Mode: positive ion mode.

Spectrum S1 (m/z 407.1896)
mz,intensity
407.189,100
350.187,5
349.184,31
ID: Tentative composition C16H32NaO10+. (p = 0.81). Retention 169 s.

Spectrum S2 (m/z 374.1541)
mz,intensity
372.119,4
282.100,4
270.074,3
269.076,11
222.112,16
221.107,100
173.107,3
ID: C19H24N3O3S+; most likely C19H23N3O3S as [M+H]+. No structure assigned. (p = 0.88). Retention 189 s.
Peak formulas, by exact mass: 221.107: C15H13N2+

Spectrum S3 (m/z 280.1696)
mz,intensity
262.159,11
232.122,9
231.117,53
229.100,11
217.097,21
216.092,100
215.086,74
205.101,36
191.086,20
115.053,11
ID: Likely E-10-Hydroxynortriptyline, CNCCC=C1c2ccccc2CC(O)c2ccccc21 (C19H21NO, [M+H]+). Likely class: Dibenzocycloheptenes. (p = 0.83). Retention 209 s.
Peak formulas, by exact mass: 115.053: C9H7+ | 191.086: C15H11+ (loss of C4H11NO) | 205.101: C16H13+ (loss of C3H9NO) | 216.092: C17H12+• | 231.117: C18H15+ (loss of CH7NO) | 262.159: C19H20N+ (loss of H2O)
Ranked candidates for C19H21NO [M+H]+: E-10-Hydroxynortriptyline, CNCCC=C1c2ccccc2CC(O)c2ccccc21: 83% | none of these: 17%

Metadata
Organism: Homo sapiens
Instrument: maXis
Study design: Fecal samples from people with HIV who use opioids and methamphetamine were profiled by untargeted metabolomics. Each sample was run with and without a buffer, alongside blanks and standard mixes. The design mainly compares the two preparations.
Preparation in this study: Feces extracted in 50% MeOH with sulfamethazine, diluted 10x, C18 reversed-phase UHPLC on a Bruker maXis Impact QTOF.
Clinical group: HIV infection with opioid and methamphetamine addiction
Extract: 50% methanol
Material: feces
Method: C18 RP-UHPLC, Bruker maXis Impact
Treatment: no buffer
Study: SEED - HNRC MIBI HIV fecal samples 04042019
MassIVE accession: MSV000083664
